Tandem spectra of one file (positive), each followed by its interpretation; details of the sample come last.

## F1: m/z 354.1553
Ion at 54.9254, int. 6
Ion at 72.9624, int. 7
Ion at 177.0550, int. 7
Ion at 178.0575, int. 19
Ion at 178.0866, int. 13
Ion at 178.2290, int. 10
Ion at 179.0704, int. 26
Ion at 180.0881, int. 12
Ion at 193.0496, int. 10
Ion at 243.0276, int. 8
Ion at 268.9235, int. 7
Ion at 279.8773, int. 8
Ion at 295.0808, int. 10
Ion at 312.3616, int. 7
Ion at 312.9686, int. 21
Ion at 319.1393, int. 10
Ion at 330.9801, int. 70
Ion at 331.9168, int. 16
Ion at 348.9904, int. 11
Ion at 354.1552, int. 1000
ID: Ion formula probably C17H24NO7+. A better scan would help confirm this. Energy setting: 10.

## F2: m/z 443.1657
Ion at 70.0288, int. 53 "C3H4NO+"
Ion at 70.0653, int. 129 "C4H8N+"
Ion at 74.0061, int. 413
Ion at 86.0967, int. 1000 "C5H12N+"
Ion at 88.0396, int. 373 "C3H6NO2+"
Ion at 112.0871, int. 130
Ion at 115.0866, int. 49 "C5H11N2O+"
Ion at 120.0115, int. 73
Ion at 122.0273, int. 127
Ion at 136.0759, int. 698 "C8H10NO+"
Ion at 137.0791, int. 44
Ion at 142.0501, int. 151 "C6H8NO3+"
Ion at 145.0432, int. 202
Ion at 157.1085, int. 64
Ion at 170.0450, int. 115 "C7H8NO4+"
Ion at 185.0558, int. 75 "C7H9N2O4+"
Ion at 217.0279, int. 59
Ion at 233.0951, int. 83
Ion at 251.1029, int. 281 "C12H15N2O4+"
Ion at 267.1212, int. 80
Ion at 267.1571, int. 73
Ion at 270.1926, int. 62
Ion at 285.1012, int. 70
Ion at 303.1454, int. 169
Ion at 320.1718, int. 136
Ion at 338.0477, int. 69
Ion at 391.2126, int. 66
Ion at 435.1989, int. 178
ID: Ion formula probably C19H27N2O10+. This ion alone may not settle the call. Energy setting: 30.

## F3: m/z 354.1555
Ion at 53.9126, int. 5
Ion at 61.0009, int. 9
Ion at 106.9280, int. 9
Ion at 114.9291, int. 7
Ion at 177.0540, int. 21 "C10H9O3+"
Ion at 178.0499, int. 93 "C9H8NO3+"
Ion at 178.0863, int. 14 "C10H12NO2+"
Ion at 179.0704, int. 44 "C10H11O3+"
Ion at 180.0876, int. 12 "C6H14NO5+"
Ion at 193.0496, int. 42 "C10H9O4+"
Ion at 211.0608, int. 11 "C10H11O5+"
Ion at 219.0632, int. 12
Ion at 230.0986, int. 9
Ion at 230.7750, int. 9
Ion at 243.0281, int. 9
Ion at 295.0820, int. 48 "C14H15O7+"
Ion at 308.8995, int. 12
Ion at 312.9688, int. 24
Ion at 312.9884, int. 8
Ion at 319.1383, int. 10
Ion at 326.7089, int. 9
Ion at 330.9792, int. 47
Ion at 331.9158, int. 14
Ion at 336.1100, int. 9
Ion at 336.1431, int. 9
Ion at 339.1052, int. 9
Ion at 354.1552, int. 1000 "precursor"
ID: Ion formula probably C17H24NO7+. Energy setting: 15.

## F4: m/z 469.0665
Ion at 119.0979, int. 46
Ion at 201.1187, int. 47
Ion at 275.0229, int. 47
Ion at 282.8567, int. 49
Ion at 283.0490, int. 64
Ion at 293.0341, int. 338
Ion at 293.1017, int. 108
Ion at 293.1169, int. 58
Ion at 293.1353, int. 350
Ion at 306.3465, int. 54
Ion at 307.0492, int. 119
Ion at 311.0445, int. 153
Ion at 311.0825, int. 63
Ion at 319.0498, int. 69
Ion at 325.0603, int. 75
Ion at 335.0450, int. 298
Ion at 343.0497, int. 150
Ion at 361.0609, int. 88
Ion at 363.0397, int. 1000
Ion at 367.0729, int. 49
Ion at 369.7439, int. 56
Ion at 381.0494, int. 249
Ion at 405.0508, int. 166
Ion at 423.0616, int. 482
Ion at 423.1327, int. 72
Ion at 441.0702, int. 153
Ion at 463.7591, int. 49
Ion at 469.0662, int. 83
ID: Neutral losses: CH2O2 to 423.0616, CH2O2 + H2O to 405.0508, C6H8O6 to 293.0341. No confident formula. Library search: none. Energy setting: 15.

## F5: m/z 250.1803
Ion at 58.0653, int. 1000 "C3H8N+"
Ion at 69.0701, int. 64 "C5H9+"
Ion at 84.0445, int. 17
Ion at 88.0394, int. 44 "C3H6NO2+"
Ion at 104.1150, int. 15
Ion at 122.0273, int. 84
Ion at 129.0910, int. 17
Ion at 130.0502, int. 120
Ion at 145.0683, int. 74
Ion at 149.9428, int. 16
Ion at 162.9906, int. 17
Ion at 164.0377, int. 35
Ion at 178.2272, int. 54
Ion at 191.0733, int. 33
Ion at 194.1260, int. 36
Ion at 205.0157, int. 25
Ion at 206.0185, int. 36
Ion at 226.9232, int. 35
Ion at 226.9536, int. 24
Ion at 226.9997, int. 31
Ion at 227.0220, int. 75
Ion at 227.0591, int. 25
Ion at 227.9267, int. 16
Ion at 232.0759, int. 31
Ion at 232.0967, int. 32
Ion at 232.1701, int. 21
Ion at 234.0593, int. 18
Ion at 250.1788, int. 237 "precursor"
ID: [M+H]+ of C15H23NO2; best candidate, uncertain: N,O-Desmethyltramadol, CN(C)CC1CCCCC1(O)c1cccc(O)c1. A better scan would help confirm this. Energy setting: 20.
Chance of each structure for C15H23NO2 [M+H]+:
- N,O-Desmethyltramadol, CN(C)CC1CCCCC1(O)c1cccc(O)c1, p=0.67
- something else, p=0.33

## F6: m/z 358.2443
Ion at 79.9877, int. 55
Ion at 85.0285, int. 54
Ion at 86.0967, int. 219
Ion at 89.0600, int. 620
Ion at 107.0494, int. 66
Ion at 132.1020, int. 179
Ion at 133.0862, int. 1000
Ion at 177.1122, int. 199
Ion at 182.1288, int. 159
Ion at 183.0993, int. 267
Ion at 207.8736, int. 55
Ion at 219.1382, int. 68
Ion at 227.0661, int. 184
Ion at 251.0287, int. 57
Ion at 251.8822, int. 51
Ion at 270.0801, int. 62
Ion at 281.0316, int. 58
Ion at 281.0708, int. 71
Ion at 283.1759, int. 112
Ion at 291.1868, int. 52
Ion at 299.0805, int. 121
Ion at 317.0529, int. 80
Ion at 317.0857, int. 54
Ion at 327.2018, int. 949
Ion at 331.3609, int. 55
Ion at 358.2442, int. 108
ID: Neutral losses: CH5N to 327.2018. Small ions: 133.0862 C6H13O3+, 132.1020 C6H14NO2+, 107.0494 C7H7O+, 89.0600 C4H9O2+, 86.0967 C5H12N+, 85.0285 C4H5O2+. Commonly read as 133.0862 (polyethylene glycol unit), 89.0600 (polyethylene glycol unit), 86.0967 (leucine or isoleucine immonium), though other structures fit. No confident formula. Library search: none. Energy setting: 20.

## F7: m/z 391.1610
Ion at 57.0699, int. 53 "C4H9+"
Ion at 71.0855, int. 79 "C5H11+"
Ion at 120.0808, int. 59 "C8H10N+"
Ion at 147.0766, int. 121 "C5H11N2O3+"
Ion at 149.0234, int. 532 "C8H5O3+"
Ion at 159.0766, int. 197 "C6H11N2O3+"
Ion at 159.0919, int. 148 "C10H11N2+"
Ion at 167.0338, int. 98 "C8H7O4+"
Ion at 177.0544, int. 64 "C10H9O3+"
Ion at 179.0703, int. 43 "C10H11O3+"
Ion at 187.0711, int. 136 "C7H11N2O4+"
Ion at 188.0708, int. 592 "C11H10NO2+"
Ion at 195.1227, int. 32
Ion at 197.0423, int. 115
Ion at 197.0808, int. 36
Ion at 199.0367, int. 50
Ion at 205.0973, int. 1000 "C11H13N2O2+"
Ion at 215.0526, int. 191
Ion at 215.0910, int. 97 "C10H15O5+"
Ion at 245.0922, int. 444 "C13H13N2O3+"
Ion at 276.1338, int. 80 "C14H18N3O3+"
Ion at 302.1138, int. 223 "C15H16N3O4+"
Ion at 327.1461, int. 43 "C17H19N4O3+"
Ion at 331.1398, int. 35
Ion at 345.1566, int. 40
Ion at 373.0895, int. 105
Ion at 373.1512, int. 94 "C18H21N4O5+"
Ion at 391.1599, int. 170 "precursor"
ID: Tentatively CC(NC(=O)C(N)CC(=O)O)C(=O)NC(Cc1c[nH]c2ccccc12)C(=O)O or a related isomer (C18H22N4O6, [M+H]+). Energy setting: 20.
Chance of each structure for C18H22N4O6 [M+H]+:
- CC(NC(=O)C(N)CC(=O)O)C(=O)NC(Cc1c[nH]c2ccccc12)C(=O)O, p=0.37
- CC(N)C(=O)NC(CC(=O)O)C(=O)NC(Cc1c[nH]c2ccccc12)C(=O)O, p=0.04
- something else, p=0.59

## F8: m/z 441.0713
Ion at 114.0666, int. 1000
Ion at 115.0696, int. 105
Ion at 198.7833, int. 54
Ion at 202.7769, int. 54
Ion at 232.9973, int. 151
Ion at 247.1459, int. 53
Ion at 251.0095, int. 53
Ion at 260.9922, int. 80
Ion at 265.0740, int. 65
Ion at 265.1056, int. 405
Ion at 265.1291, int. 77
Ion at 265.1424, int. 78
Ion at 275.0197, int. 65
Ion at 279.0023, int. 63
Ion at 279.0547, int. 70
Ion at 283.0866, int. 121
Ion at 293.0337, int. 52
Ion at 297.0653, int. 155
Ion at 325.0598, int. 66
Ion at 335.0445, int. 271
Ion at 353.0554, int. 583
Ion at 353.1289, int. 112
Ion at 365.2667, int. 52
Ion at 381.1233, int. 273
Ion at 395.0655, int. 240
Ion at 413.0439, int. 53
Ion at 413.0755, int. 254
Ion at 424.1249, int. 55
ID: Neutral losses: CO to 413.0755, CH2O2 to 395.0655. Small ions: 114.0666 C4H8N3O+. Ranked ion formulas (unconfirmed): C19H14ClN6O5+ (score 0.12, explains 72%). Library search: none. Energy setting: 20.

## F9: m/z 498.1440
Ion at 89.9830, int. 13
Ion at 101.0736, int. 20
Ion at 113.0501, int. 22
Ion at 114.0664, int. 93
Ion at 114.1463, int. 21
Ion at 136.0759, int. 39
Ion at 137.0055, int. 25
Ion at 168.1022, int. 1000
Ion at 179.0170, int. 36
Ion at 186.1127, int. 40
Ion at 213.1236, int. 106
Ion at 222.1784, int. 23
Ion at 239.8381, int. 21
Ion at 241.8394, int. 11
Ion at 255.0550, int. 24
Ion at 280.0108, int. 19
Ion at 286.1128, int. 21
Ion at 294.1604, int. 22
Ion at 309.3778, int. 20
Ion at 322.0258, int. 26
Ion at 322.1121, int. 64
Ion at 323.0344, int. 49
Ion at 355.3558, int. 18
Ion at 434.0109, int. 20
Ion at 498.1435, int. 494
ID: Small ions: 168.1022 C9H14NO2+, 114.0664 C4H8N3O+. No confident formula. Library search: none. Energy setting: 20.

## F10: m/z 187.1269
Ion at 55.0546, int. 46 "C4H7+"
Ion at 59.9904, int. 22
Ion at 83.0859, int. 265 "C6H11+"
Ion at 85.0287, int. 65
Ion at 88.0219, int. 1000 "C3H6NS+"
Ion at 100.9571, int. 49
Ion at 100.9674, int. 96
Ion at 101.9650, int. 98
Ion at 105.0485, int. 64 "C3H9N2S+"
Ion at 117.0701, int. 28
Ion at 118.9678, int. 147
Ion at 118.9780, int. 30
Ion at 119.9756, int. 368
Ion at 131.0858, int. 36
Ion at 141.9837, int. 21
Ion at 142.0178, int. 24
Ion at 142.0688, int. 27
Ion at 143.0670, int. 28
Ion at 144.0139, int. 26
Ion at 145.1017, int. 22
Ion at 158.9886, int. 150
Ion at 159.0444, int. 35
Ion at 159.0685, int. 29
Ion at 159.0807, int. 38
Ion at 168.9727, int. 66
Ion at 169.0846, int. 114
Ion at 170.0920, int. 82
Ion at 187.1266, int. 192 "precursor"
ID: Ion formula probably C9H19N2S+. The call may need more than this one scan. Energy setting: 25.
Chance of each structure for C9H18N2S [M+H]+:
- 3-cyclohexyl-1,1-dimethylthiourea, CN(C)C(=S)NC1CCCCC1, p=0.52
- something else, p=0.48

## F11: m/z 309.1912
Ion at 58.0097, int. 34
Ion at 65.0686, int. 61
Ion at 85.0287, int. 440 "C4H5O2+"
Ion at 87.0442, int. 130 "C4H7O2+"
Ion at 89.0600, int. 1000 "C4H9O2+"
Ion at 99.0442, int. 56 "C5H7O2+"
Ion at 107.9714, int. 57
Ion at 118.0030, int. 44
Ion at 133.0864, int. 341 "C6H13O3+"
Ion at 149.0235, int. 167
Ion at 151.8088, int. 57
Ion at 167.0340, int. 121
Ion at 171.0335, int. 61
Ion at 181.0176, int. 144
Ion at 182.2156, int. 58
Ion at 199.0282, int. 128
Ion at 219.0346, int. 61
Ion at 236.7641, int. 66
Ion at 238.8928, int. 62
Ion at 244.9798, int. 220
Ion at 251.0555, int. 213
Ion at 262.9905, int. 311
Ion at 267.0804, int. 65
Ion at 281.0011, int. 175
Ion at 286.9339, int. 57
Ion at 291.1222, int. 94
Ion at 292.0650, int. 59
Ion at 306.9153, int. 57
ID: Ion formula probably C14H29O7+. Energy setting: 25.
Chance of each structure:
- 21-Crown-7, C1COCCOCCOCCOCCOCCOCCO1 as [M+H]+, p=0.20
- heptaethylene glycol, OCCOCCOCCOCCOCCOCCOCCO as [M+H-H2O]+, p=0.13
- something else, p=0.67

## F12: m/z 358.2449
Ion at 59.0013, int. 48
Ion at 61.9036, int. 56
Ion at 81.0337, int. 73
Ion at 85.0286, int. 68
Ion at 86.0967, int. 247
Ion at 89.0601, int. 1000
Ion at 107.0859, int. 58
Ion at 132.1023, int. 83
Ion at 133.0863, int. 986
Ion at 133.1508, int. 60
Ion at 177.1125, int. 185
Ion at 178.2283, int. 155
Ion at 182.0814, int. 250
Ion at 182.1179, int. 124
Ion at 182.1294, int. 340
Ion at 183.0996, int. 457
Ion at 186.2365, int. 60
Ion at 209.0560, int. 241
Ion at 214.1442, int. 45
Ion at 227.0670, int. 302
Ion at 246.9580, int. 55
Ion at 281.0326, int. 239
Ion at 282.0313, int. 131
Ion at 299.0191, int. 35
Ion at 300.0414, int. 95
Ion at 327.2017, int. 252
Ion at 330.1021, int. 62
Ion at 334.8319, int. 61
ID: Neutral losses: CH5N to 327.2017. Small ions: 133.0863 C6H13O3+, 132.1023 C6H14NO2+, 107.0859 C8H11+, 89.0601 C4H9O2+, 86.0967 C5H12N+, 85.0286 C4H5O2+, 81.0337 C5H5O+. Commonly read as 133.0863 (polyethylene glycol unit), 89.0601 (polyethylene glycol unit), 86.0967 (leucine or isoleucine immonium), though other structures fit. No confident formula. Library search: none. Energy setting: 25.

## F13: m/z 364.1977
Ion at 70.0654, int. 59 "C4H8N+"
Ion at 86.0965, int. 13
Ion at 98.0604, int. 19
Ion at 111.1172, int. 31
Ion at 114.0663, int. 21
Ion at 114.1031, int. 19
Ion at 129.1279, int. 68 "C8H17O+"
Ion at 131.1296, int. 43
Ion at 141.0185, int. 14
Ion at 157.1230, int. 114 "C9H17O2+"
Ion at 170.1544, int. 1000 "C10H20NO+"
Ion at 171.1136, int. 26
Ion at 178.2285, int. 17
Ion at 188.1076, int. 22
Ion at 188.1651, int. 668 "C10H22NO2+"
Ion at 199.1081, int. 27
Ion at 218.0138, int. 22
Ion at 220.9904, int. 23
Ion at 238.0395, int. 15
Ion at 260.0406, int. 34
Ion at 267.1350, int. 15
Ion at 276.1588, int. 301
Ion at 291.0659, int. 42
Ion at 292.3576, int. 13
Ion at 294.0380, int. 19
Ion at 299.9859, int. 17
Ion at 317.9965, int. 46
Ion at 364.1937, int. 39 "precursor"
ID: C16H30NO8+; most likely C16H29NO8 as [M+H]+. No structure assigned. Energy setting: 25.

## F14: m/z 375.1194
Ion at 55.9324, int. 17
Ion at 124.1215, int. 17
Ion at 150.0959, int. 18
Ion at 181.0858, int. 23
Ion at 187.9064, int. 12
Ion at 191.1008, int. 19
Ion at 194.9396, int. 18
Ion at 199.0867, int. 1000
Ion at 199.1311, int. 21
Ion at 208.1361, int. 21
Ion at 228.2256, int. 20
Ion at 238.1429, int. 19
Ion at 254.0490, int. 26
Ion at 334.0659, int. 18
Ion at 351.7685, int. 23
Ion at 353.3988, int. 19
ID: Neutral losses: C6H8O6 to 199.0867. Ranked ion formulas (unconfirmed): C18H19N2O7+ (score 0.40, explains 37%). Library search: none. Energy setting: 25.

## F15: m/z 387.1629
Ion at 64.0052, int. 22
Ion at 70.0651, int. 36
Ion at 86.0599, int. 27
Ion at 110.0600, int. 47
Ion at 111.0634, int. 33
Ion at 116.0705, int. 46
Ion at 133.1008, int. 36
Ion at 141.0183, int. 30
Ion at 147.1168, int. 34
Ion at 155.0642, int. 21
Ion at 157.0974, int. 86
Ion at 175.1118, int. 50 "C12H15O+"
Ion at 175.1483, int. 48 "C13H19+"
Ion at 177.0547, int. 41 "C10H9O3+"
Ion at 178.2256, int. 36
Ion at 185.0921, int. 28
Ion at 192.0653, int. 35
Ion at 193.0691, int. 50
Ion at 193.1220, int. 70 "C12H17O2+"
Ion at 210.0767, int. 28
Ion at 211.0424, int. 57
Ion at 211.0800, int. 33
Ion at 211.0965, int. 23
Ion at 211.1306, int. 1000 "C10H20NaO3+"
Ion at 272.1395, int. 46
Ion at 282.1208, int. 24
Ion at 298.1178, int. 29
Ion at 387.1629, int. 188 "precursor"
ID: C16H28NaO9+; most likely C16H28O9 as [M+Na]+. No structure assigned. Energy setting: 25.

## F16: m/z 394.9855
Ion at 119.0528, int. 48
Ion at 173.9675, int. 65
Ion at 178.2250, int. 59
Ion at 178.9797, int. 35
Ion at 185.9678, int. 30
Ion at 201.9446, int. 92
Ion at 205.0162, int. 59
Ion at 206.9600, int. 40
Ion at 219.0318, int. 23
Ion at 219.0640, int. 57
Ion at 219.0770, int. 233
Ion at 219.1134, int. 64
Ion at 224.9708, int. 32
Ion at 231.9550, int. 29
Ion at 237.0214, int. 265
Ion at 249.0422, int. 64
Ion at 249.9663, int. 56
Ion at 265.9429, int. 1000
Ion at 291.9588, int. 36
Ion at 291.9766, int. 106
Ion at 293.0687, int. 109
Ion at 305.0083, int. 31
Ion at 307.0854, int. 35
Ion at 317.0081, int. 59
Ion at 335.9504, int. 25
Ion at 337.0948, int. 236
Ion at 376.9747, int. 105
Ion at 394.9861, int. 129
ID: Reads as inorganic or metal-containing ion. Energy setting: 25.

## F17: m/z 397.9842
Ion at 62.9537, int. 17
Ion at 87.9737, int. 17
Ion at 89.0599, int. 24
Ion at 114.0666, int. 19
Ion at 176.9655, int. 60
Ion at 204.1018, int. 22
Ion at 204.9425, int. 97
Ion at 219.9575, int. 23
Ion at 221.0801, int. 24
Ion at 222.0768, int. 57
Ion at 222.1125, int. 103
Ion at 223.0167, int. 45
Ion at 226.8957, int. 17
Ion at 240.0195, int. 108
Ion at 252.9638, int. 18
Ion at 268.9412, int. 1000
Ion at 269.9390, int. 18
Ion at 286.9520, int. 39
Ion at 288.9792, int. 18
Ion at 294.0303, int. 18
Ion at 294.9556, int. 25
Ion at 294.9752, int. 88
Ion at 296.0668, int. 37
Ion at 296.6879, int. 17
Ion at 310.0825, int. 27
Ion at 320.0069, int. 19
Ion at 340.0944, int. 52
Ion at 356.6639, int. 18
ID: Reads as inorganic or metal-containing ion. Energy setting: 25.

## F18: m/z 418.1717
Ion at 66.0559, int. 19
Ion at 85.0285, int. 33
Ion at 97.0284, int. 25
Ion at 138.8882, int. 19
Ion at 141.0186, int. 39
Ion at 151.0755, int. 1000 "C9H11O2+"
Ion at 159.0289, int. 22
Ion at 165.0912, int. 35
Ion at 181.0860, int. 166 "C10H13O3+"
Ion at 207.1020, int. 130 "C12H15O3+"
Ion at 228.2006, int. 13
Ion at 230.8410, int. 23
Ion at 241.0459, int. 26
Ion at 242.0488, int. 61
Ion at 242.0812, int. 100
Ion at 242.1025, int. 21
Ion at 242.1183, int. 77 "C15H16NO2+"
Ion at 266.9727, int. 12
Ion at 313.7967, int. 22
Ion at 329.2578, int. 19
Ion at 407.2998, int. 16
ID: Ion formula probably C18H28NO10+. Energy setting: 25.

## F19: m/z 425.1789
Ion at 71.9200, int. 16
Ion at 100.9132, int. 19
Ion at 110.9580, int. 22
Ion at 115.0865, int. 12
Ion at 126.9536, int. 23
Ion at 139.9183, int. 22
Ion at 187.0061, int. 19
Ion at 199.0213, int. 126 "C6H8NaO6+"
Ion at 213.1235, int. 32
Ion at 217.0321, int. 46 "C6H10NaO7+"
Ion at 226.0012, int. 81
Ion at 244.0112, int. 27
Ion at 247.1284, int. 20
Ion at 249.1104, int. 54 "C12H18NaO4+"
Ion at 249.1466, int. 1000 "C13H22NaO3+"
Ion at 250.0391, int. 22
Ion at 278.0341, int. 28
Ion at 296.0449, int. 38
Ion at 375.9490, int. 13
Ion at 384.0237, int. 25
Ion at 387.9951, int. 23
Ion at 421.0115, int. 22
Ion at 425.1796, int. 398 "precursor"
ID: C19H30NaO9+; most likely C19H30O9 as [M+Na]+. No structure assigned. A better scan would help confirm this. Energy setting: 25.

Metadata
Source given for the study: Homo sapiens
Data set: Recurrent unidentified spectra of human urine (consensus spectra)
